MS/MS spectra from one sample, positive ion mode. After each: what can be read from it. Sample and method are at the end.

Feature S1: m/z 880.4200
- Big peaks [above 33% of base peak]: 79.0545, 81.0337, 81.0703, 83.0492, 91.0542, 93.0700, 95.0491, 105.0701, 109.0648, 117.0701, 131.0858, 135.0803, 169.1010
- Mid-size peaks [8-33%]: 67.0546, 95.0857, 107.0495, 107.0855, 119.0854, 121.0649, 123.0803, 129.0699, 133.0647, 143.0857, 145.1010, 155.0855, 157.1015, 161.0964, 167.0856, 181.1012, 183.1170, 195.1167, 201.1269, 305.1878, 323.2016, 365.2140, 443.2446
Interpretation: Fragments with one fitting formula: 169.1010 C13H13+, 157.1015 C12H13+, 155.0855 C12H11+, 145.1010 C11H13+, 143.0857 C11H11+, 131.0858 C10H11+, 129.0699 C10H9+, 119.0854 C9H11+, 117.0701 C9H9+, 107.0855 C8H11+, 107.0495 C7H7O+, 105.0701 C8H9+, 95.0857 C7H11+, 93.0700 C7H9+, 91.0542 C7H7+, 81.0703 C6H9+, 81.0337 C5H5O+, 79.0545 C6H7+, 67.0546 C5H7+. Often a marker: 91.0542 (benzyl or tropylium); isomers are possible. Elutes at 3.5 min.

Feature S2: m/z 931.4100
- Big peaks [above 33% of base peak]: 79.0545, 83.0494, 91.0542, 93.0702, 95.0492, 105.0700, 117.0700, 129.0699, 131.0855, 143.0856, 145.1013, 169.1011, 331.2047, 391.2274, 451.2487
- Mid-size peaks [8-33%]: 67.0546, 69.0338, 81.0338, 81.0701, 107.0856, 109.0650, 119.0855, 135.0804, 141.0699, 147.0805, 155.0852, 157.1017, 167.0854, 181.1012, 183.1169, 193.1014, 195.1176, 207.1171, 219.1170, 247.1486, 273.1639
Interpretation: Fragments with one fitting formula: 169.1011 C13H13+, 157.1017 C12H13+, 155.0852 C12H11+, 145.1013 C11H13+, 143.0856 C11H11+, 141.0699 C11H9+, 131.0855 C10H11+, 129.0699 C10H9+, 119.0855 C9H11+, 117.0700 C9H9+, 109.0650 C7H9O+, 107.0856 C8H11+, 105.0700 C8H9+, 93.0702 C7H9+, 91.0542 C7H7+, 83.0494 C5H7O+, 81.0701 C6H9+, 81.0338 C5H5O+, 79.0545 C6H7+, 69.0338 C4H5O+, 67.0546 C5H7+. Often a marker: 91.0542 (benzyl or tropylium); isomers are possible. Elutes at 3.8 min.

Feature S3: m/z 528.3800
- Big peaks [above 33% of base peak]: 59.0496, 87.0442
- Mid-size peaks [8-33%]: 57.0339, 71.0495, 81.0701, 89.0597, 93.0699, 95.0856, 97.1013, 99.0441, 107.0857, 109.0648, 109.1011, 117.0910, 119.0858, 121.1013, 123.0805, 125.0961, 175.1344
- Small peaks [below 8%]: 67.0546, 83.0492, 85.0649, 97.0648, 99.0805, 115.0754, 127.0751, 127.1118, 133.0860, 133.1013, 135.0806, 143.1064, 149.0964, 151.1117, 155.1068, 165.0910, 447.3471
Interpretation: Fragments with one fitting formula: 149.0964 C10H13O+, 133.1013 C10H13+, 121.1013 C9H13+, 119.0858 C9H11+, 109.1011 C8H13+, 107.0857 C8H11+, 97.1013 C7H13+, 95.0856 C7H11+, 93.0699 C7H9+, 89.0597 C4H9O2+, 87.0442 C4H7O2+, 81.0701 C6H9+, 71.0495 C4H7O+, 67.0546 C5H7+, 59.0496 C3H7O+, 57.0339 C3H5O+. Ranked ion formulas (unconfirmed): C31H50N3O4+ (96% of fragment height). Elutes at 3.6 min.

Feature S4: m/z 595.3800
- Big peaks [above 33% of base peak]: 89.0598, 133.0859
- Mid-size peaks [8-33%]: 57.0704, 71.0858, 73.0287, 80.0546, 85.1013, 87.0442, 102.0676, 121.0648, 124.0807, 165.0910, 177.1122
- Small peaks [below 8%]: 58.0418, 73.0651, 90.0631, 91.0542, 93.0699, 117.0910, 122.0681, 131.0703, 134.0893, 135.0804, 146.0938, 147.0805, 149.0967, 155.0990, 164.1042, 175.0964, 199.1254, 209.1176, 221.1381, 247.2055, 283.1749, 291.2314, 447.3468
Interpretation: Tentatively CCCCCCCCCc1ccc(OCCOCCOCCOCCOCCOCCOCCOCCO)cc1 (C31H56O9, [M+Na]+). Confidence 0.70. Elutes at 4.3 min.
Annotated peaks: 57.0704 C4H9+ | 71.0858 C5H11+ | 73.0287 C3H5O2+ | 73.0651 C4H9O+ | 85.1013 C6H13+ | 87.0442 C4H7O2+ | 93.0699 C7H9+ | 121.0648 C8H9O+ | 131.0703 C6H11O3+ | 147.0805 C10H11O+ | 165.0910 C10H13O2+ | 247.2055 C17H27O+ | 291.2314 C19H31O2+
Possible structures for C31H56O9 [M+Na]+ (probability): CCCCCCCCCc1ccc(OCCOCCOCCOCCOCCOCCOCCOCCO)cc1 70% | none of these 30%

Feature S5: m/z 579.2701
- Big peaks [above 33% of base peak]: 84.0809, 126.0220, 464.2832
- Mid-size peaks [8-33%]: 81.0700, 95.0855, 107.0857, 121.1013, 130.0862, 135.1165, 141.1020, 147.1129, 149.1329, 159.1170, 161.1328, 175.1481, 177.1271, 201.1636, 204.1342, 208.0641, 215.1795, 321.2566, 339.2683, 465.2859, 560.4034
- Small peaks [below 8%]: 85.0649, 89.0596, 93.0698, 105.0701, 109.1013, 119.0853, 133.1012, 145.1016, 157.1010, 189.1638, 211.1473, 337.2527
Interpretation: Fragments with one fitting formula: 161.1328 C12H17+, 159.1170 C12H15+, 157.1010 C12H13+, 149.1329 C11H17+, 147.1129 C6H15N2O2+, 145.1016 C11H13+, 135.1165 C10H15+, 133.1012 C10H13+, 121.1013 C9H13+, 119.0853 C9H11+, 109.1013 C8H13+, 107.0857 C8H11+, 105.0701 C8H9+, 95.0855 C7H11+, 93.0698 C7H9+, 89.0596 C4H9O2+, 84.0809 C5H10N+, 81.0700 C6H9+. Often a marker: 84.0809 (lysine or pipecolate immonium); isomers are possible. Elutes at 2.9 min.

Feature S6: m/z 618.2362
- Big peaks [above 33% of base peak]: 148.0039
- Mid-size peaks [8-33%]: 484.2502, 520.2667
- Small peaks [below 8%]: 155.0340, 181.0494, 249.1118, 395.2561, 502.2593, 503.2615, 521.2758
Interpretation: Tentatively 3-Sulfocholyltaurine, CC(CCC(=O)NCCS(=O)(=O)O)C1CCC2C3C(O)CC4CC(OS(=O)(=O)O)CCC4(C)C3CC(O)C12C or a related isomer (C26H45NO10S2, [M+Na]+). Confidence 0.52. Elutes at 2.0 min.
Annotated peaks: 181.0494 C9H9O4+ | 249.1118 C14H17O4+
Possible structures for C26H45NO10S2 [M+Na]+ (probability): 3-Sulfocholyltaurine, CC(CCC(=O)NCCS(=O)(=O)O)C1CCC2C3C(O)CC4CC(OS(=O)(=O)O)CCC4(C)C3CC(O)C12C 14% | CC(CCC(=O)NCCS(=O)(=O)O)C1CCC2C3C(OS(=O)(=O)O)CC4CC(O)CCC4(C)C3CC(O)C12C 9% | CC(CCC(=O)NCCS(=O)(=O)O)C1CCC2C3C(OS(=O)(=O)O)C(O)C4CC(O)CCC4(C)C3CCC12C 7% | none of these 70%

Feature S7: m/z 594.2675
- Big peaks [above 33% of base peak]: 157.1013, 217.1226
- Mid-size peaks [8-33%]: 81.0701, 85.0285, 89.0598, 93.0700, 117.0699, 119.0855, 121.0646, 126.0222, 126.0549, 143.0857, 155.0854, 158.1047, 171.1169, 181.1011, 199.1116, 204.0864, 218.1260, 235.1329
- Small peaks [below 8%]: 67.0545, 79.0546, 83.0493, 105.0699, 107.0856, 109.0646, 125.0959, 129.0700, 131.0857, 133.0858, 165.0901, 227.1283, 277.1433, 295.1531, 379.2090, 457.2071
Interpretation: Fragments with one fitting formula: 171.1169 C13H15+, 157.1013 C12H13+, 155.0854 C12H11+, 143.0857 C11H11+, 131.0857 C10H11+, 129.0700 C10H9+, 119.0855 C9H11+, 117.0699 C9H9+, 107.0856 C8H11+, 105.0699 C8H9+, 93.0700 C7H9+, 89.0598 C4H9O2+, 85.0285 C4H5O2+, 83.0493 C5H7O+, 81.0701 C6H9+, 67.0545 C5H7+. Elutes at 3.1 min.

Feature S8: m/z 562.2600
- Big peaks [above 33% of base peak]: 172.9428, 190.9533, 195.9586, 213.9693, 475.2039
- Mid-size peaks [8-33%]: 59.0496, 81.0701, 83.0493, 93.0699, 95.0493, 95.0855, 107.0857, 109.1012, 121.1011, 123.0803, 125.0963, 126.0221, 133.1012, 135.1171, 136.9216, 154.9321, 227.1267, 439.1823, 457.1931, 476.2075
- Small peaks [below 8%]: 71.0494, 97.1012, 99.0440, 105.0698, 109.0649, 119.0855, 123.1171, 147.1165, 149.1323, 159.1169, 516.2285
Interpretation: Fragments with one fitting formula: 159.1169 C12H15+, 149.1323 C11H17+, 147.1165 C11H15+, 135.1171 C10H15+, 133.1012 C10H13+, 123.1171 C9H15+, 121.1011 C9H13+, 119.0855 C9H11+, 109.1012 C8H13+, 107.0857 C8H11+, 105.0698 C8H9+, 97.1012 C7H13+, 95.0855 C7H11+, 93.0699 C7H9+, 81.0701 C6H9+, 71.0494 C4H7O+, 59.0496 C3H7O+. Elutes at 3.2 min.

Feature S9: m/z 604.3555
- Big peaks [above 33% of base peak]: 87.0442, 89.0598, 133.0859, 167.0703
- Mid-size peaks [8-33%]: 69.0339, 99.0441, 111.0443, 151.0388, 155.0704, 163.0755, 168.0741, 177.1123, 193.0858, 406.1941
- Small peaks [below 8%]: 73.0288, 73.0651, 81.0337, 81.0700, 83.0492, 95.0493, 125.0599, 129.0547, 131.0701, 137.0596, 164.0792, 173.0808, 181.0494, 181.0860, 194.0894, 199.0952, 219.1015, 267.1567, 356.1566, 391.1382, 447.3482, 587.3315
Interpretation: Likely formula C26H50O14 ([M+NH4]+, ion C26H54NO14+). Confidence 0.89. Elutes at 2.1 min.
Annotated peaks: 69.0339 C4H5O+ | 83.0492 C5H7O+ | 87.0442 C4H7O2+ | 89.0598 C4H9O2+ | 95.0493 C6H7O+ | 99.0441 C5H7O2+ | 111.0443 C6H7O2+ | 125.0599 C7H9O2+ | 131.0701 C6H11O3+ | 133.0859 C6H13O3+ | 151.0388 C8H7O3+ | 155.0704 C8H11O3+ | 163.0755 C10H11O2+ | 167.0703 C9H11O3+ | 173.0808 C8H13O4+ | 177.1123 C8H17O4+ | 181.0494 C9H9O4+ | 193.0858 C11H13O3+ | 219.1015 C13H15O3+ | 356.1566 C13H26NO10+ | 406.1941 C14H32NO12+

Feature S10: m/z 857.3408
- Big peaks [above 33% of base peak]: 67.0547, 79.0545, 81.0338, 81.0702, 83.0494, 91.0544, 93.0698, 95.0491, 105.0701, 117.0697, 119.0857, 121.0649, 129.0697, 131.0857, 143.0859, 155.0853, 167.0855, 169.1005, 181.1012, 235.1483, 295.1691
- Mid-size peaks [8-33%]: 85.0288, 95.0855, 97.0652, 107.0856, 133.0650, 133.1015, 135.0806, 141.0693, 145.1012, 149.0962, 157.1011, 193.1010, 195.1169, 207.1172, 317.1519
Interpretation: Ion formula probably C38H58NaO20+. The call may need more than this one scan. Confidence 0.52. Elutes at 3.4 min.
Annotated peaks: 67.0547 C5H7+ | 79.0545 C6H7+ | 81.0338 C5H5O+ | 81.0702 C6H9+ | 83.0494 C5H7O+ | 85.0288 C4H5O2+ | 91.0544 C7H7+ | 93.0698 C7H9+ | 95.0491 C6H7O+ | 95.0855 C7H11+ | 97.0652 C6H9O+ | 105.0701 C8H9+ | 107.0856 C8H11+ | 117.0697 C9H9+ | 119.0857 C9H11+ | 121.0649 C8H9O+ | 129.0697 C10H9+ | 131.0857 C10H11+ | 133.0650 C9H9O+ | 133.1015 C10H13+ | 135.0806 C9H11O+ | 141.0693 C11H9+ | 143.0859 C11H11+ | 145.1012 C11H13+ | 149.0962 C10H13O+ | 155.0853 C12H11+ | 157.1011 C12H13+ | 167.0855 C13H11+ | 169.1005 C13H13+ | 181.1012 C14H13+ | 193.1010 C15H13+ | 195.1169 C15H15+ | 207.1172 C16H15+ | 235.1483 C18H19+ | 295.1691 C20H23O2+
Possible structures for C38H58O20 [M+Na]+ (probability): CC(=O)OC(C)CC(=O)OC(C)CC(=O)OC(C)CC(=O)OC(C)CC(=O)OC(C)CC(=O)OC(C)CC(=O)OC(C)CC(=O)OC(C)CC(=O)OC(C)CC(=O)O (in silico) 10% | none of these 90%

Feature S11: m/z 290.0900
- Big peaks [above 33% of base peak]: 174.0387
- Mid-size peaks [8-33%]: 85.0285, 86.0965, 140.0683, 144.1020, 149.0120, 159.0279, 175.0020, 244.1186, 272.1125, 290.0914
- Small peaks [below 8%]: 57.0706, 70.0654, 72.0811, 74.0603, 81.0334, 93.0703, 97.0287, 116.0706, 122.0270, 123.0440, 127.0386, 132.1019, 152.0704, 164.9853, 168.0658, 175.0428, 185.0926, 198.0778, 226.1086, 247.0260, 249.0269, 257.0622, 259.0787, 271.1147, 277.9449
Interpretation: Fragments with one fitting formula: 86.0965 C5H12N+, 85.0285 C4H5O2+. Often a marker: 86.0965 (leucine or isoleucine immonium); isomers are possible. Elutes at 0.4 min.

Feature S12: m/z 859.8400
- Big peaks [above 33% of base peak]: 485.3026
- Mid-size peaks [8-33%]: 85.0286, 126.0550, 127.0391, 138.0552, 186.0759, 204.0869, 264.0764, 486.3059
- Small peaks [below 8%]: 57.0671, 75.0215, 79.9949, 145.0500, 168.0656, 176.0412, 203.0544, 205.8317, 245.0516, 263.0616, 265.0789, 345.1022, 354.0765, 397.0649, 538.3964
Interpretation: Fragments with one fitting formula: 138.0552 C7H8NO2+, 85.0286 C4H5O2+. Elutes at 0.3 min.

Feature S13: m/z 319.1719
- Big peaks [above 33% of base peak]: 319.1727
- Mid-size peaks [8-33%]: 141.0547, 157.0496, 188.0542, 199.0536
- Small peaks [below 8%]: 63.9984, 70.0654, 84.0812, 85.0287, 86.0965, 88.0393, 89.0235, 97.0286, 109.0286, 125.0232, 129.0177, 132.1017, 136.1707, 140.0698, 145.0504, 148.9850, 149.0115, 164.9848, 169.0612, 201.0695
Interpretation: Fragments with one fitting formula: 109.0286 C6H5O2+, 89.0235 C3H5O3+, 88.0393 C3H6NO2+, 86.0965 C5H12N+, 85.0287 C4H5O2+. Often a marker: 86.0965 (leucine or isoleucine immonium); isomers are possible. Elutes at 0.4 min.

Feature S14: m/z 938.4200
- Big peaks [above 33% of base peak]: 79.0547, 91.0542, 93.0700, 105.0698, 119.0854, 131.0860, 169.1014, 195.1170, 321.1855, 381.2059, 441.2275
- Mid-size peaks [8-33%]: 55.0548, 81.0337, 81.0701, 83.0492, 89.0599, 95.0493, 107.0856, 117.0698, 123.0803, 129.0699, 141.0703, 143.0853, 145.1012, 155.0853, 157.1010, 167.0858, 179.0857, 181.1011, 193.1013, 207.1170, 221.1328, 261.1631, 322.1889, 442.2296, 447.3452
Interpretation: Fragments with one fitting formula: 169.1014 C13H13+, 157.1010 C12H13+, 155.0853 C12H11+, 145.1012 C11H13+, 143.0853 C11H11+, 141.0703 C11H9+, 131.0860 C10H11+, 129.0699 C10H9+, 119.0854 C9H11+, 117.0698 C9H9+, 107.0856 C8H11+, 105.0698 C8H9+, 93.0700 C7H9+, 91.0542 C7H7+, 89.0599 C4H9O2+, 81.0701 C6H9+, 81.0337 C5H5O+, 79.0547 C6H7+, 55.0548 C4H7+. Often a marker: 91.0542 (benzyl or tropylium); isomers are possible. Elutes at 3.5 min.

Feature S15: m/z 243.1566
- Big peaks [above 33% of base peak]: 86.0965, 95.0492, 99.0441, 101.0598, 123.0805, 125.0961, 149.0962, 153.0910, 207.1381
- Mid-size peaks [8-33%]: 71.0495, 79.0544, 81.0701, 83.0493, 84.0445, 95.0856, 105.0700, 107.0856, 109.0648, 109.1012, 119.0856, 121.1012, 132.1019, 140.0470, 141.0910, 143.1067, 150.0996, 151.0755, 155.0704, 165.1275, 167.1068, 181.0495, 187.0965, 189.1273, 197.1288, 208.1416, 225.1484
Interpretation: Fragments with one fitting formula: 86.0965 C5H12N+. Often a marker: 86.0965 (leucine or isoleucine immonium); isomers are possible. Elutes at 1.8 min.

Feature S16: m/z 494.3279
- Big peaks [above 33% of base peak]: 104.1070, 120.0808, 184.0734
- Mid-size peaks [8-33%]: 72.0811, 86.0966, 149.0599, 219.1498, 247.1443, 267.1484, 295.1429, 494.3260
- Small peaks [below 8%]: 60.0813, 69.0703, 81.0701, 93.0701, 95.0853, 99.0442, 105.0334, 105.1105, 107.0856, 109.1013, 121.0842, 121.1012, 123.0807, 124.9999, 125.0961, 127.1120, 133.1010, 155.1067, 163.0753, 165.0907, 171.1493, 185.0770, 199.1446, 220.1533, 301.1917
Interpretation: Fragments with one fitting formula: 120.0808 C8H10N+, 109.1013 C8H13+, 107.0856 C8H11+, 104.1070 C5H14NO+, 95.0853 C7H11+, 86.0966 C5H12N+, 72.0811 C4H10N+, 60.0813 C3H10N+. Often a marker: 120.0808 (phenylalanine immonium), 104.1070 (choline); isomers are possible. Elutes at 3.8 min.

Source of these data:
Organism or sample type: Homo sapiens
MS platform: Q Exactive
Extract: ethanol-water (9:1)
Method: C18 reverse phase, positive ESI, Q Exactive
Time: day 3
Material: feces
